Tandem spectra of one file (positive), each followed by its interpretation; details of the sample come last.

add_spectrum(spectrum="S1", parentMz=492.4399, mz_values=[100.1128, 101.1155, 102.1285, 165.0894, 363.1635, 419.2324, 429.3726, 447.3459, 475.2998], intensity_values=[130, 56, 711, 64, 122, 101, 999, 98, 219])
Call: Tentative composition C31H58NO3+. Confidence 0.78. Elutes at 5.5 min.
Annotated peaks: 429.3726: C29H49O2+

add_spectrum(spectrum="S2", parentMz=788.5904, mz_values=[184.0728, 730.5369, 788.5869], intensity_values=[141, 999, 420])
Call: Tentative composition C42H83N3O8P+. Confidence 0.58. Elutes at 5.6 min.
Annotated peaks: 788.5869: C42H83N3O8P+ precursor | 730.5369: C40H77NO8P+
Ranked candidates for C42H82N3O8P [M+H]+: CCCCCCCCCCCCCCCC(=O)OCC(COP(=O)([O-])OCC[N+](C)(C)C)OC(=O)CCCCCCCCCCCCC1(CCCC)N=N1: 0.14 | CCCCCCCCCCCCCCCCCC(=O)OCC(COP(=O)([O-])OCC[N+](C)(C)C)OC(=O)CCCCCCCCCCC1(CCCC)N=N1: 0.05 | CCCCCCCCCCCCCCCCCC(=O)OCC(COP(=O)([O-])OCC[N+](C)(C)C)OC(=O)CCCCC1(CCCCCCCCCC)N=N1: 0.03 | not listed: 0.78

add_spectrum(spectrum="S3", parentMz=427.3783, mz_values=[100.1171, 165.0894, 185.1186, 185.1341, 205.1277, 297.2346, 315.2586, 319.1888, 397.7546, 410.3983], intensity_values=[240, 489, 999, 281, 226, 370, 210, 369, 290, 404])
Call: Ion formula C26H51O4+; adduct and structure open. This scan alone may not settle the call. Elutes at 5.6 min.

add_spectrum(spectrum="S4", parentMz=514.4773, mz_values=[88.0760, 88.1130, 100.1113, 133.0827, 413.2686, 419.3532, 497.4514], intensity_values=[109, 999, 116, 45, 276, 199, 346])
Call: Losses from the precursor: NH3 to 497.4514. Fragments with one fitting formula: 100.1113 C6H14N+, 88.1130 C5H14N+, 88.0760 C4H10NO+. Elutes at 5.6 min.

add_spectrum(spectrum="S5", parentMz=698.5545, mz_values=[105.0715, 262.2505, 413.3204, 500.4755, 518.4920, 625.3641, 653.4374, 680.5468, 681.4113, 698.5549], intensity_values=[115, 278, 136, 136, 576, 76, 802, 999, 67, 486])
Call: C40H76NO8+; most likely C40H75NO8 as [M+H]+. No structure assigned. Confidence 0.84. Elutes at 5.6 min.
Annotated peaks: 698.5549: C40H76NO8+ precursor | 680.5468: C40H74NO7+ | 518.4920: C34H64NO2+

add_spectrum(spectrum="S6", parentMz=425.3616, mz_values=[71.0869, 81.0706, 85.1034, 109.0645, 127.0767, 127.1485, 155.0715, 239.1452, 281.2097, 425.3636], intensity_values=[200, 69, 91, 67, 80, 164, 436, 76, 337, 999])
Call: Fragments with one fitting formula: 127.1485 C9H19+, 81.0706 C6H9+. Elutes at 5.7 min.

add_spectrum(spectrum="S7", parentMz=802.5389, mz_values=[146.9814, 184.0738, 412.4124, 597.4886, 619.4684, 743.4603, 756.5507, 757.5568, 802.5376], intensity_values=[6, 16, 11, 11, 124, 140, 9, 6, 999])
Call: Likely the lipid PC 36:5 (C44H78NO8P, [M+Na]+). Confidence 0.86. Elutes at 5.7 min.
Annotated peaks: 802.5376: C44H78NNaO8P+ precursor | 743.4603: C41H69NaO8P+ | 146.9814: C2H5NaO4P+

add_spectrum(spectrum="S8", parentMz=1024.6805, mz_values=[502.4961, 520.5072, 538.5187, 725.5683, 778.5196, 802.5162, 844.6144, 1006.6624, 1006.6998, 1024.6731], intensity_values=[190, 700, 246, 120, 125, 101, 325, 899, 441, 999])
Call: Tentatively iGb3Cer d18:1/16:0, CCCCCCCCCCCCCC=CC(O)C(COC1OC(CO)C(OC2OC(CO)C(O)C(OC3OC(CO)C(O)C(O)C3O)C2O)C(O)C1O)NC(=O)CCCCCCCCCCCCCCC or a related isomer (C52H97NO18, [M+H]+). Confidence 0.51. Elutes at 5.7 min.
Annotated peaks: 1024.6731: C52H98NO18+ precursor | 1006.6624: C52H96NO17+ | 844.6144: C46H86NO12+ | 802.5162: C38H76NO16+ | 778.5196: C36H76NO16+ | 502.4961: C34H64NO+
Ranked candidates for C52H97NO18 [M+H]+: CCCCCCCCCCCCCC=CC(O)C(COC1OC(CO)C(OC2OC(CO)C(OC3OC(CO)C(O)C(O)C3O)C(O)C2O)C(O)C1O)NC(=O)CCCCCCCCCCCCCCC: 0.26 | CCCCCCCCCCCCCC=CC(O)C(COC1OC(COC2OC(COC3OC(CO)C(O)C(O)C3O)C(O)C(O)C2O)C(O)C(O)C1O)NC(=O)CCCCCCCCCCCCCCC: 0.06 | Gb3Cer d18:0/16:1, CCCCCCCCCC=CCCCCC(=O)NC(COC1OC(CO)C(OC2OC(CO)C(OC3OC(CO)C(O)C(O)C3O)C(O)C2O)C(O)C1O)C(O)CCCCCCCCCCCCCCC: 0.03 | iGb3Cer d18:1/16:0, CCCCCCCCCCCCCC=CC(O)C(COC1OC(CO)C(OC2OC(CO)C(O)C(OC3OC(CO)C(O)C(O)C3O)C2O)C(O)C1O)NC(=O)CCCCCCCCCCCCCCC: 0.03 | not listed: 0.62

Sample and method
Run type: pooled QC
Method: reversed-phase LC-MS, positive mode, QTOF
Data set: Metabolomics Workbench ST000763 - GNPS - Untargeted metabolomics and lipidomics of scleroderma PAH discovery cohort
